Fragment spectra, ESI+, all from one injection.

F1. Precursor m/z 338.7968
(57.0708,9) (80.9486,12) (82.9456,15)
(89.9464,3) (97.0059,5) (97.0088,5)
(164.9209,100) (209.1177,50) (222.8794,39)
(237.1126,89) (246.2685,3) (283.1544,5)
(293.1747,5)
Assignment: Reads as inorganic or metal-containing ion. A better scan would help confirm this. The spectrum may be mixed. Retention time: 96 s. CE 27.5.

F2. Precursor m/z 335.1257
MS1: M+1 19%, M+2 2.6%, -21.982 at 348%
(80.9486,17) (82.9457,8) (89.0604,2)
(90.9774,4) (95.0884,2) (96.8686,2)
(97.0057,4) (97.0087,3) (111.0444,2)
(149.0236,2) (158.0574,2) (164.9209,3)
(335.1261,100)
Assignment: Ion formula C19H20NaO4+; adduct and structure open. This ion alone may not settle the call. Retention time: 97 s. CE 27.5.

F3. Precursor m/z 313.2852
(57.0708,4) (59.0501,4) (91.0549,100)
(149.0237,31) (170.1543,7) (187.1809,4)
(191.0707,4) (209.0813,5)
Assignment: Ion formula probably C18H37N2O2+. The spectrum may be mixed. Retention time: 97 s. CE 27.5.
Peaks: m/z 91.0549 C7H7+; m/z 170.1543 C10H20NO+; m/z 187.1809 C10H23N2O+

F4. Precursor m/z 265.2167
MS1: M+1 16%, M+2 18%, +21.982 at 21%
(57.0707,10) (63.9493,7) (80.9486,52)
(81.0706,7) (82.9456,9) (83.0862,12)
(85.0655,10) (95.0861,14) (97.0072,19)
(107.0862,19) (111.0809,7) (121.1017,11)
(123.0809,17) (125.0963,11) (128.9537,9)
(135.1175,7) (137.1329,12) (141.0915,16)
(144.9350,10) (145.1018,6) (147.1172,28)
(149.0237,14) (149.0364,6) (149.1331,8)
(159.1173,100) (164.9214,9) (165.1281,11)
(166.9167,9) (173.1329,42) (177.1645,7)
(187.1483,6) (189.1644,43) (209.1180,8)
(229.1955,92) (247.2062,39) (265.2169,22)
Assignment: Ion formula C17H29O2+; adduct and structure open. Retention time: 98 s. CE 27.5.
Peaks: m/z 57.0707 C4H9+; m/z 81.0706 C6H9+; m/z 83.0862 C6H11+; m/z 85.0655 C5H9O+; m/z 95.0861 C7H11+; m/z 107.0862 C8H11+; m/z 111.0809 C7H11O+; m/z 121.1017 C9H13+; m/z 123.0809 C8H11O+; m/z 125.0963 C8H13O+; m/z 135.1175 C10H15+; m/z 137.1329 C10H17+; m/z 141.0915 C8H13O2+; m/z 145.1018 C11H13+; m/z 147.1172 C11H15+; m/z 149.1331 C11H17+; m/z 165.1281 C11H17O+; m/z 177.1645 C13H21+ loss of C4H8O2; m/z 187.1483 C14H19+ loss of C3H10O2; m/z 189.1644 C14H21+ loss of C3H8O2; m/z 229.1955 C17H25+ loss of 2 H2O; m/z 247.2062 C17H27O+ loss of H2O; m/z 265.2169 C17H29O2+ precursor

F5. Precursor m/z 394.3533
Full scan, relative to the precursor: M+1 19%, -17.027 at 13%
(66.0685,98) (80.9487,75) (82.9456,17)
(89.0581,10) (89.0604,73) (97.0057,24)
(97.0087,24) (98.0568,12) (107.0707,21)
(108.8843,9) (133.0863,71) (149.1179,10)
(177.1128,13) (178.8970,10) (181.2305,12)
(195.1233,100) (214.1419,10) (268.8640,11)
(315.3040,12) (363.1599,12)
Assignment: Ion formula probably C21H48NO5+. Retention time: 99 s. CE 27.5.

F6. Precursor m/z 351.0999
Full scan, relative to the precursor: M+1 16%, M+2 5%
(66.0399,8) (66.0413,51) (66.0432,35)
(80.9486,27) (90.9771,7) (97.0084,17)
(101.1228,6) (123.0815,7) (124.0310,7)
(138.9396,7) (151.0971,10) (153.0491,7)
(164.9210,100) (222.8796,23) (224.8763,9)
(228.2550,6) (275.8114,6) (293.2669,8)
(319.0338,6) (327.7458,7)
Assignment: Ion formula C19H20KO4+; adduct and structure open. This ion alone may not settle the call. Some main peaks are unassigned, so the spectrum may be mixed. Retention time: 99 s. CE 27.5.

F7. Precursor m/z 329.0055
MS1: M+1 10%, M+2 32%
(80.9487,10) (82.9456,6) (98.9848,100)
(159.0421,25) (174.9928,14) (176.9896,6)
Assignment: Ion formula probably C9H19Cl3O4P+. What was isolated is the M+2 isotope of that ion. Retention time: 100 s. CE 27.5.

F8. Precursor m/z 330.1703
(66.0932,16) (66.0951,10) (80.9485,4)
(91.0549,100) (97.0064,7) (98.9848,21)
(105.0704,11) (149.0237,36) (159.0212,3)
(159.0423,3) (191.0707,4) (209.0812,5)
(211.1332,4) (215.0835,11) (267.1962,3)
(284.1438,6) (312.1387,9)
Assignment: [M+NH4]+ of C19H20O4; a weak lead is Benzyl butyl phthalate, CCCCOC(=O)c1ccccc1C(=O)OCc1ccccc1 or something close to it. This ion alone may not settle the call. The spectrum may be mixed. Retention time: 100 s. CE 27.5.
Peaks: m/z 91.0549 C7H7+; m/z 105.0704 C8H9+; m/z 149.0237 C8H5O3+; m/z 209.0812 C11H13O4+; m/z 211.1332 C12H19O3+

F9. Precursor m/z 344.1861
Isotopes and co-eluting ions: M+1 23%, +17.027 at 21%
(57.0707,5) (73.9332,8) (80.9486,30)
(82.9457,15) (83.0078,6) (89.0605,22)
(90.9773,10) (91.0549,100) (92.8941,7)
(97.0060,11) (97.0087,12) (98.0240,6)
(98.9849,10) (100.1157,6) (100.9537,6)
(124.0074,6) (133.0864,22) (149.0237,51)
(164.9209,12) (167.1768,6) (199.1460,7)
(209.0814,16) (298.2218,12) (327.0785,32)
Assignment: Ion formula probably C20H26NO4+. A better scan would help confirm this. Retention time: 100 s. CE 27.5.
Peaks: m/z 57.0707 C4H9+; m/z 91.0549 C7H7+; m/z 98.0240 C4H4NO2+; m/z 149.0237 C8H5O3+; m/z 209.0814 C11H13O4+

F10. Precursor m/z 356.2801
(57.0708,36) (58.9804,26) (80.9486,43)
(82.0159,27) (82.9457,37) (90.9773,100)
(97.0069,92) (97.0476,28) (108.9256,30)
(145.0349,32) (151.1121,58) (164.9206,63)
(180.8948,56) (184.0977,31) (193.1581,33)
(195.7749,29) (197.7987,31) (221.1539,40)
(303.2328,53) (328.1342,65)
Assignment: Ion formula probably C20H38NO4+. A better scan would help confirm this. Some main peaks are unassigned, so the spectrum may be mixed. The spectrum may be mixed. Retention time: 101 s. CE 27.5.

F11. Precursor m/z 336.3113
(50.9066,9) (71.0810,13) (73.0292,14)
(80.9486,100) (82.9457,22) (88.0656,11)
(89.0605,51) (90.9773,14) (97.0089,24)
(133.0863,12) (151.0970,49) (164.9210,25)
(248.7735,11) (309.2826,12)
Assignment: Ion formula C18H42NO4+; adduct and structure open. The spectrum may be mixed. Retention time: 101 s. CE 27.5.

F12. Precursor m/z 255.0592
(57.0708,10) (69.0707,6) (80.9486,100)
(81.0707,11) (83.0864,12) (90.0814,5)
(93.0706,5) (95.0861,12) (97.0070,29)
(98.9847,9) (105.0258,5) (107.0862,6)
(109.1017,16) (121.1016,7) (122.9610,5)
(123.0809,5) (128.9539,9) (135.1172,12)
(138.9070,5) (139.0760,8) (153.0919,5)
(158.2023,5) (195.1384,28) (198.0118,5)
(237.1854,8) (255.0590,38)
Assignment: Formula: undetermined. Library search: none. The spectrum may be mixed. Retention time: 101 s. CE 27.5.

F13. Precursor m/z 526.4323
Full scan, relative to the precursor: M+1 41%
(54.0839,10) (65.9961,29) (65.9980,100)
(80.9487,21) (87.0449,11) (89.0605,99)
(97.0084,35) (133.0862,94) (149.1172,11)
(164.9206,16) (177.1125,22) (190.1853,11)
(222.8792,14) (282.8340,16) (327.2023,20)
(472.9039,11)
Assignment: Ion formula probably C27H60NO8+. Class: Organooxygen compounds. Retention time: 101 s. CE 27.5.
Peaks: m/z 87.0449 C4H7O2+; m/z 149.1172 C7H17O3+; m/z 327.2023 C14H31O8+

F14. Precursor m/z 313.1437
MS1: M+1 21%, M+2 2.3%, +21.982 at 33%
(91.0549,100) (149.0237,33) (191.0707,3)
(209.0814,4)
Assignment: Likely Benzyl butyl phthalate, CCCCOC(=O)c1ccccc1C(=O)OCc1ccccc1 or a close isomer (C19H20O4, [M+H]+). Retention time: 102 s. CE 27.5.
Peaks: m/z 91.0549 C7H7+; m/z 149.0237 C8H5O3+
Possible structures for C19H20O4 [M+H]+ (probability): Benzyl butyl phthalate, CCCCOC(=O)c1ccccc1C(=O)OCc1ccccc1, p=0.83; not listed, p=0.17

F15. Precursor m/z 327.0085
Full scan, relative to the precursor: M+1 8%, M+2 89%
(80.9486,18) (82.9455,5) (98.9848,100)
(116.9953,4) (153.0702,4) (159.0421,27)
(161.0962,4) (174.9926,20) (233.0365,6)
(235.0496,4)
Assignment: Ion formula probably C9H19Cl3O4P+. Retention time: 102 s. CE 27.5.

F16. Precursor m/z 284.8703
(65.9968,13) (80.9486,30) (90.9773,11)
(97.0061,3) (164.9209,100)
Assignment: Reads as inorganic or metal-containing ion. The spectrum may be mixed. Retention time: 102 s. CE 27.5.

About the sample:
Acquired on: Thermo Q Exactive Orbitrap
This injection: method: ACN phase; reversed phase C18; positive mode; run type: blank
Study: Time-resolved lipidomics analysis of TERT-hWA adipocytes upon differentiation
